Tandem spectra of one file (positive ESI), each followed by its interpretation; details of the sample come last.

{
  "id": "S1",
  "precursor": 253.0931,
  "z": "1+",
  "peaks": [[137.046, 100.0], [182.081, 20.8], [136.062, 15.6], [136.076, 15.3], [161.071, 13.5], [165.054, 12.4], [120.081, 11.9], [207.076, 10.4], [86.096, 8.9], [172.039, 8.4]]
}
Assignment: [M+H]+ of C10H12N4O4, probably Deoxyinosine, O=c1[nH]cnc2c1ncn2C1CC(O)C(CO)O1. Likely class: Purine nucleosides. (p = 0.72). Retention time: 0.4 min.
Fragment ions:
  120.081 C8H10N+
  136.076 C8H10NO+
  137.046 C5H5N4O+ from *n1cnc2c(=O)[nH]cnc21
  161.071 C9H9N2O+ (loss of CH4N2O3)
  182.081 C9H12NO3+ (loss of CHN3O)
Possible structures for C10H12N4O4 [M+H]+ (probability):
  Deoxyinosine, O=c1[nH]cnc2c1ncn2C1CC(O)C(CO)O1, p=0.72
  something else, p=0.28

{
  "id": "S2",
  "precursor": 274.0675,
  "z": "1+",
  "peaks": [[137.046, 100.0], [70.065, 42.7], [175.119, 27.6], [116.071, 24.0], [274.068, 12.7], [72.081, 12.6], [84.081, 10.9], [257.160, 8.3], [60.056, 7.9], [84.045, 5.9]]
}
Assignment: Fragments with one fitting formula: 137.046 C5H5N4O+, 116.071 C5H10NO2+, 84.081 C5H10N+, 84.045 C4H6NO+, 72.081 C4H10N+, 70.065 C4H8N+. Possible markers: 70.065 (proline immonium). Tentative formulas, best first: C10H16N3O2S2+, score 0.23. Retention time: 0.3 min.

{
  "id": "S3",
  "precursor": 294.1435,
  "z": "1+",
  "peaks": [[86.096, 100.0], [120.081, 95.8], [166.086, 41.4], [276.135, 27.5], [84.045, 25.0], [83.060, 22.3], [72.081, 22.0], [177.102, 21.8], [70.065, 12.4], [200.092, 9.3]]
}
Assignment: Tentatively Gln-Phe, NC(=O)CCC(N)C(=O)NC(Cc1ccccc1)C(=O)O or a related isomer (C14H19N3O4, [M+H]+). Likely class: Carboxylic acids and derivatives. (p = 0.52). Retention time: 0.9 min.
Fragment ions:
  70.065 C4H8N+
  72.081 C4H10N+
  83.060 C4H7N2+
  84.045 C4H6NO+
  86.096 C5H12N+
  120.081 C8H10N+
  166.086 C9H12NO2+
  177.102 C10H13N2O+
  200.092 C9H14NO4+ (loss of C5H6N2)
Possible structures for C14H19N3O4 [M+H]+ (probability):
  Gln-Phe, NC(=O)CCC(N)C(=O)NC(Cc1ccccc1)C(=O)O, p=0.42
  Phe-Gln, NC(=O)CCC(NC(=O)C(N)Cc1ccccc1)C(=O)O, p=0.03
  something else, p=0.55

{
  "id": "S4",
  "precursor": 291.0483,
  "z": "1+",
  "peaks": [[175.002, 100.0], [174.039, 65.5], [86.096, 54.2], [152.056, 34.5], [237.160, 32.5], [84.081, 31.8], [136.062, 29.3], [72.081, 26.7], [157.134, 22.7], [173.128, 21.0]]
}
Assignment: Tentatively Deoxyinosine, O=c1[nH]cnc2c1ncn2C1CC(O)C(CO)O1 (C10H12N4O4, [M+K]+). Another ion of the same compound would help confirm this. (p = 0.63). Retention time: 0.4 min.
Fragment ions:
  72.081 C4H10N+
  84.081 C5H10N+
  174.039 C4H6N4O4+•

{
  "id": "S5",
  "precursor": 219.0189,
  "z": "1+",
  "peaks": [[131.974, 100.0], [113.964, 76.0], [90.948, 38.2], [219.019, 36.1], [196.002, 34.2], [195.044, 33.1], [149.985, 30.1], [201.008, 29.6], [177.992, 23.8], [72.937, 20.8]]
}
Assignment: Probably not a sample metabolite as such: iron adduct ion, FeC6H13NO4+. (p = 0.91). Retention time: 1.0 min.

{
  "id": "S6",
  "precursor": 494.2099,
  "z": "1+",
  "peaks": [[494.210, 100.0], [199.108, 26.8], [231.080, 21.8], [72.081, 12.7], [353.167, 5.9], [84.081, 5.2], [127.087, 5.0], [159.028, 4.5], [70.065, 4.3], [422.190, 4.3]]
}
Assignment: Fragments with one fitting formula: 127.087 C6H11N2O+, 84.081 C5H10N+, 72.081 C4H10N+, 70.065 C4H8N+. Possible markers: 84.081 (lysine or pipecolate immonium), 70.065 (proline immonium). Tentative formulas, best first: C27H32N3O4S+, score 0.44. Retention time: 0.4 min.

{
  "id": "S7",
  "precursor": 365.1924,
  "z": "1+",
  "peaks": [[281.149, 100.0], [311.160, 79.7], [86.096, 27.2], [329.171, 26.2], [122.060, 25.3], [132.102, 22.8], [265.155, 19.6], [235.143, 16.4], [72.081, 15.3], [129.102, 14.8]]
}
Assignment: Best ion formula, uncertain: C15H29N2O8+. (p = 0.52). Retention time: 0.6 min.
Fragment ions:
  72.081 C4H10N+
  86.096 C5H12N+
  122.060 C7H8NO+
  129.102 C6H13N2O+
  132.102 C6H14NO2+
  235.143 C13H19N2O2+
  265.155 C14H21N2O3+
  281.149 C14H21N2O4+ (loss of CH8O4)
  311.160 C15H23N2O5+ (loss of 3 H2O)
  329.171 C15H25N2O6+ (loss of 2 H2O)

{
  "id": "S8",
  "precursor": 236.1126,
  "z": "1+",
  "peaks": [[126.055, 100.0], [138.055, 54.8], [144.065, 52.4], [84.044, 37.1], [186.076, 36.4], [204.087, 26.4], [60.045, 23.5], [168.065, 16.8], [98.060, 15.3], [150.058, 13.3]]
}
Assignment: [M+H]+ of C9H17NO6; probably Methyl 2-acetamido-2-deoxy-glucopyranoside, COC1OC(CO)C(O)C(O)C1NC(C)=O or a near isomer. Likely class: Organooxygen compounds. (p = 0.83). Retention time: 0.4 min.
Fragment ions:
  60.045 C2H6NO+
  84.044 C4H6NO+
  98.060 C5H8NO+
  126.055 C6H8NO2+
  138.055 C7H8NO2+ (loss of C2H10O4)
  144.065 C6H10NO3+ (loss of C3H8O3)
  168.065 C8H10NO3+ (loss of CH8O3)
  186.076 C8H12NO4+ (loss of CH6O2)
  204.087 C8H14NO5+ (loss of CH4O)
Possible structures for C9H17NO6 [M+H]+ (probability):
  Methyl 2-acetamido-2-deoxy-glucopyranoside, COC1OC(CO)C(O)C(O)C1NC(C)=O, p=0.29
  COC1OC(CO)C(O)C(NC(C)=O)C1O, p=0.04
  COC1OC(C(O)CO)C(O)C1NC(C)=O, p=0.03
  something else, p=0.64

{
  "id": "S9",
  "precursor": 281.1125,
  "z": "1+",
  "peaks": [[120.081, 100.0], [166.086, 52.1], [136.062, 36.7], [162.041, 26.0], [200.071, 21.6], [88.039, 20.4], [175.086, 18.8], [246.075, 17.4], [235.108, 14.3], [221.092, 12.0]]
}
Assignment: [M+H]+ of C13H16N2O5; probably Asp-Phe, NC(CC(=O)O)C(=O)NC(Cc1ccccc1)C(=O)O or a near isomer. Likely class: Carboxylic acids and derivatives. (p = 0.79). Retention time: 0.9 min.
Fragment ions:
  88.039 C3H6NO2+
  120.081 C8H10N+
  166.086 C9H12NO2+
  175.086 C10H11N2O+
  200.071 C12H10NO2+ (loss of CH7NO3)
  221.092 C11H13N2O3+ (loss of C2H4O2)
  235.108 C12H15N2O3+ (loss of CH2O2)
  246.075 C13H12NO4+ (loss of H2O + NH3)
Possible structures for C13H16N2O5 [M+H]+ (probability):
  Asp-Phe, NC(CC(=O)O)C(=O)NC(Cc1ccccc1)C(=O)O, p=0.79
  something else, p=0.21

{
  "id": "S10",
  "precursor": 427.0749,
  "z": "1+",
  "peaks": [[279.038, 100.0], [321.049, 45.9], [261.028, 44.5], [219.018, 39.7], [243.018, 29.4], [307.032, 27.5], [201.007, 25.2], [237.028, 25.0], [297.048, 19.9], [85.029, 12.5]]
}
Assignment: Fragments with one fitting formula: 85.029 C4H5O2+. Tentative formulas, best first: C19H20N2NaO4S2+, score 0.12. Retention time: 0.3 min.

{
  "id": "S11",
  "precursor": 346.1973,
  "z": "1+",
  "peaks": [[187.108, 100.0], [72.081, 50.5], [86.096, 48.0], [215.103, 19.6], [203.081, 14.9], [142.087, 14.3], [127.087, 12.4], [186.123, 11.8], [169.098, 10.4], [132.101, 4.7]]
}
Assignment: Tentatively Asp-Val-Leu, CC(C)CC(NC(=O)C(NC(=O)C(N)CC(=O)O)C(C)C)C(=O)O or a related isomer (C15H27N3O6, [M+H]+). Likely class: Polypeptides. (p = 0.51). Retention time: 2.1 min.
Fragment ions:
  72.081 C4H10N+
  86.096 C5H12N+
  127.087 C6H11N2O+
  132.101 C6H14NO2+
  142.087 C7H12NO2+
  186.123 C8H16N3O2+
  187.108 C8H15N2O3+
  215.103 C9H15N2O4+
Possible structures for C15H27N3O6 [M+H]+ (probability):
  Asp-Val-Leu, CC(C)CC(NC(=O)C(NC(=O)C(N)CC(=O)O)C(C)C)C(=O)O, p=0.29
  Asp-Val-Ile, CCC(C)C(NC(=O)C(NC(=O)C(N)CC(=O)O)C(C)C)C(=O)O, p=0.12
  something else, p=0.59

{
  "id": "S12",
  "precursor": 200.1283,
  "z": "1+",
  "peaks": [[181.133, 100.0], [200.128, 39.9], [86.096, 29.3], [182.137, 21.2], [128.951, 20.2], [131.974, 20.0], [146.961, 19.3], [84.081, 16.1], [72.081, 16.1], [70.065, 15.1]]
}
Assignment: Best ion formula, uncertain: C10H18NO3+. Another ion of the same compound would help confirm this. Much of the strong signal is not assigned to this ion. Retention time: 0.4 min.

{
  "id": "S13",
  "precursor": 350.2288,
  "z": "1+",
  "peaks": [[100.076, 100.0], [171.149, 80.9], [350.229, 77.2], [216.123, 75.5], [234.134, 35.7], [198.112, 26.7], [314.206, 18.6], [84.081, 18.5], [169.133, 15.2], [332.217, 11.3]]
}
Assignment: Likely formula C15H31N3O6 ([M+H]+, ion C15H32N3O6+). (p = 0.78). Retention time: 0.3 min.
Fragment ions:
  84.081 C5H10N+
  100.076 C5H10NO+
  169.133 C9H17N2O+
  171.149 C9H19N2O+
  216.123 C10H18NO4+
  234.134 C10H20NO5+
  314.206 C15H28N3O4+ (loss of 2 H2O)
  332.217 C15H30N3O5+ (loss of H2O)
  350.229 precursor

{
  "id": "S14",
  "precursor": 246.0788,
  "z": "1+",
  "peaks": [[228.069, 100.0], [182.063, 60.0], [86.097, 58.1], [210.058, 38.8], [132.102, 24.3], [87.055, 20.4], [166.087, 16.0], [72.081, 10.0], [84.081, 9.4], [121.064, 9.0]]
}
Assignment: Likely formula C10H15NO4S ([M+H]+, ion C10H16NO4S+). (p = 0.76). Retention time: 0.8 min.
Fragment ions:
  72.081 C4H10N+
  84.081 C5H10N+
  86.097 C5H12N+
  121.064 C8H9O+
  132.102 C6H14NO2+
  166.087 C9H12NO2+ (loss of CH4O2S)
  182.063 C9H12NOS+ (loss of CH2O2 + H2O)
  210.058 C10H12NO2S+ (loss of 2 H2O)
  228.069 C10H14NO3S+ (loss of H2O)

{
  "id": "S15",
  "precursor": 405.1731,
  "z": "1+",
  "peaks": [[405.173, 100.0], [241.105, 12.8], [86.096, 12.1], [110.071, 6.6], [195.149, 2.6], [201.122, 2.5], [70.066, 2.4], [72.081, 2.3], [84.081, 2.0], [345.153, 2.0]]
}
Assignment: Mass differences fit C2H4O2 to 345.153. Fragments with one fitting formula: 110.071 C5H8N3+, 86.096 C5H12N+, 84.081 C5H10N+, 72.081 C4H10N+, 70.066 C4H8N+. Possible markers: 110.071 (histidine immonium), 86.096 (leucine or isoleucine immonium), 84.081 (lysine or pipecolate immonium). Tentative formulas, best first: C14H25N6O8+, score 0.10. Retention time: 0.5 min.

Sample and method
Sample origin: Rattus norvegicus
Mass spectrometer: maXis
Preparation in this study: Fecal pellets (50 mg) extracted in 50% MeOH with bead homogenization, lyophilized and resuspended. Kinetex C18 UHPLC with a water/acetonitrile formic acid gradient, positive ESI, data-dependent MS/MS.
Material: feces
Method: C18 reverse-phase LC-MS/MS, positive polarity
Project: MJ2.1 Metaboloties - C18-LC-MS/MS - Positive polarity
